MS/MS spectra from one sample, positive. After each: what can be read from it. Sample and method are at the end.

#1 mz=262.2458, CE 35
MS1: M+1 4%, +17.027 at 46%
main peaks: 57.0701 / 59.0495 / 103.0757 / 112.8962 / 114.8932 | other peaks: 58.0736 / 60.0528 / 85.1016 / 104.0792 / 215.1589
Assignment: The ion is C15H33O3+. The selected precursor is its M+1 isotope peak. Retention 12.4 min.

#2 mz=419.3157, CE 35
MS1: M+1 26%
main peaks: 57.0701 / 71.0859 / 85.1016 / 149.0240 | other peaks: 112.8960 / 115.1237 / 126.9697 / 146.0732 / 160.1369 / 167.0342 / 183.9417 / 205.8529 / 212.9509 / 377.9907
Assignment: Tentative formulas, best first: C26H43O4+, score 0.78. Under C26H43O4+: fragment formulas: 167.0342 C8H7O4+, 149.0240 C8H5O3+, 85.1016 C6H13+, 71.0859 C5H11+, 57.0701 C4H9+. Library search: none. Retention 12.4 min.

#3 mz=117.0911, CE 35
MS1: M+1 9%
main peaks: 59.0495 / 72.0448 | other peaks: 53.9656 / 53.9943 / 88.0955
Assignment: Likely formula C6H12O2 ([M+H]+, ion C6H13O2+). Some main peaks are unassigned, so the spectrum may be mixed. Retention 12.4 min.

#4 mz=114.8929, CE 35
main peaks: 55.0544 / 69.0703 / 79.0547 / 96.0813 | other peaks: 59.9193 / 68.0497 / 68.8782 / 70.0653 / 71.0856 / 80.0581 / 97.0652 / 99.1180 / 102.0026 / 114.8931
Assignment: No confident formula. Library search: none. The spectrum may be mixed. Retention 12.4 min.

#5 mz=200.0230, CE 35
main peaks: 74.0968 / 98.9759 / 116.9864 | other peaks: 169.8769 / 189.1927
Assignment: Likely inorganic or metal-containing ion. Retention 12.4 min.

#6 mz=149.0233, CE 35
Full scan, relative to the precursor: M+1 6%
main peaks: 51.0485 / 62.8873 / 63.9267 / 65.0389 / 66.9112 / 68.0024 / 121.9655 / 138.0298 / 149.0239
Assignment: Best ion formula, uncertain: C8H5O3+. Some main peaks are unassigned, so the spectrum may be mixed. Retention 12.4 min.

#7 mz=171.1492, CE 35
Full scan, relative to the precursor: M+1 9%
main peaks: 55.0545 [C4H7+ (loss of C5H12N2O)] / 72.0448 [C3H6NO+ (loss of C6H13N)] / 89.0713 [C3H9N2O+ (loss of C6H10)] / 94.9300 / 171.1497 [C9H19N2O+ (precursor)] | other peaks: 112.8960
Assignment: [M+H]+ of C9H18N2O; best candidate, uncertain: 3-Cyclohexyl-1,1-dimethylurea, CN(C)C(=O)NC1CCCCC1. Retention 12.4 min.
Structure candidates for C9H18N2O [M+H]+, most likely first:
- 3-Cyclohexyl-1,1-dimethylurea, CN(C)C(=O)NC1CCCCC1 (0.60)
- N,N,4,4,6-pentamethyl-5,6-dihydro-1,3-oxazin-2-amine, CC1CC(C)(C)N=C(N(C)C)O1 (0.05)
- none of these (0.35)

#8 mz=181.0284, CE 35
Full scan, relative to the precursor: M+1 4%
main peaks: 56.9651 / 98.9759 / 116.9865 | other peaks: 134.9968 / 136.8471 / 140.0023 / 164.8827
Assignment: Likely inorganic or metal-containing ion. Retention 12.4 min.

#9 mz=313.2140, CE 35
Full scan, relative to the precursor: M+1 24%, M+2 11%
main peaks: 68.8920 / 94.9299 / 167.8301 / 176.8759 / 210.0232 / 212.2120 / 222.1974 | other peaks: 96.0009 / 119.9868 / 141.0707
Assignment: The ion is C16H34KO3+. This ion alone may not settle the call. Some main peaks are unassigned, so the spectrum may be mixed. Retention 12.4 min.

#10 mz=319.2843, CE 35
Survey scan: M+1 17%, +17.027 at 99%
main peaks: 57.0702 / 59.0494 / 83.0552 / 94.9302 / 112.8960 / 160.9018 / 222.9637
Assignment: Best ion formula, uncertain: C18H39O4+. This scan alone may not settle the call. Some main peaks are unassigned, so the spectrum may be mixed. Retention 12.4 min.

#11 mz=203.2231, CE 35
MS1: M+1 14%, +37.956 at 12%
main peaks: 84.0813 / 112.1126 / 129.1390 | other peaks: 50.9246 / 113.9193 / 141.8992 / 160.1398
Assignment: [M+H]+ of C10H26N4; best candidate, uncertain: Spermine, NCCCNCCCCNCCCN. Some main peaks are unassigned, so the spectrum may be mixed. Retention 12.4 min.

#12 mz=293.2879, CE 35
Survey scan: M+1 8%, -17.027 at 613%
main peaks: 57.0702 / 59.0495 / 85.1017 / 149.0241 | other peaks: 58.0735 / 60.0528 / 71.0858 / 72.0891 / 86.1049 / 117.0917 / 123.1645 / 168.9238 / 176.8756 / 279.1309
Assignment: Likely formula C16H34O3 ([M+NH4]+, ion C16H38NO3+). The selected precursor is its M+1 isotope peak. Retention 12.4 min.

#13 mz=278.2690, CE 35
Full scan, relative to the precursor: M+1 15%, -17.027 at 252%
main peaks: 57.0702 [C4H9+] / 59.0495 [C3H7O+] / 71.0859 [C5H11+] / 85.1016 [C6H13+ (loss of C9H23NO3)] / 103.0758 [C5H11O2+ (loss of C10H25NO)] | other peaks: 121.0864 [C5H13O3+ (loss of C10H23N)] / 149.0238 / 219.0577
Assignment: [M+NH4]+ of C15H32O3; a weak lead is 1-[2-(2-methoxyethoxy)ethoxy]decane, CCCCCCCCCCOCCOCCOC or something close to it. Class: Organooxygen compounds. Retention 12.4 min.
Structure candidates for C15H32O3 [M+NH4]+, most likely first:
- 1-[2-(2-methoxyethoxy)ethoxy]decane, CCCCCCCCCCOCCOCCOC (0.52)
- 2-(1-decoxypropan-2-yloxy)ethanol, CCCCCCCCCCOCC(C)OCCO (0.04)
- none of these (0.44)

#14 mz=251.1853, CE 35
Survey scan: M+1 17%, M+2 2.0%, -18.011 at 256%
main peaks: 59.0495 [C3H7O+ (loss of C9H20O4)] | other peaks: 57.0338 [C3H5O+ (loss of C9H22O4)] / 84.0616 / 112.8959 / 117.0913 [C6H13O2+ (loss of C6H14O3)] / 176.8758
Assignment: [M+H]+ of C12H26O5; best candidate, uncertain: Tetrapropylene glycol, CC(O)COC(C)COC(C)COC(C)CO. Class: Organooxygen compounds. Retention 12.4 min.
Structure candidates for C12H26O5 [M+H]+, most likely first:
- Tetrapropylene glycol, CC(O)COC(C)COC(C)COC(C)CO (0.53)
- CC(O)COC(C)COCC(C)OCC(C)O (0.06)
- 1-[2-[2-(2-hydroxypropoxy)propoxy]propoxy]propan-2-ol, CC(O)COCC(C)OCC(C)OCC(C)O (0.05)
- CC(O)COCC(C)OC(C)COCC(C)O (0.05)
- 3-[3-[3-(3-hydroxypropoxy)propoxy]propoxy]propan-1-ol, OCCCOCCCOCCCOCCCO (0.05)
- none of these (0.26)

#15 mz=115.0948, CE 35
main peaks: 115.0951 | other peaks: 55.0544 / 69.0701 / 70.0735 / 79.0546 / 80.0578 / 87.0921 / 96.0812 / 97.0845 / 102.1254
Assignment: The ion is C6H12NO+. The selected precursor is its M+1 isotope peak. The spectrum may be mixed. Retention 12.4 min.

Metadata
Organism: Vibrio cholerae
Mass spectrometer: Thermo Fusion Orbitrap
Sample metadata: strain: N16961 background; method: hilic pos; material: bacterial cells; factor: mutanat; sample source: Bacterial origin
Study: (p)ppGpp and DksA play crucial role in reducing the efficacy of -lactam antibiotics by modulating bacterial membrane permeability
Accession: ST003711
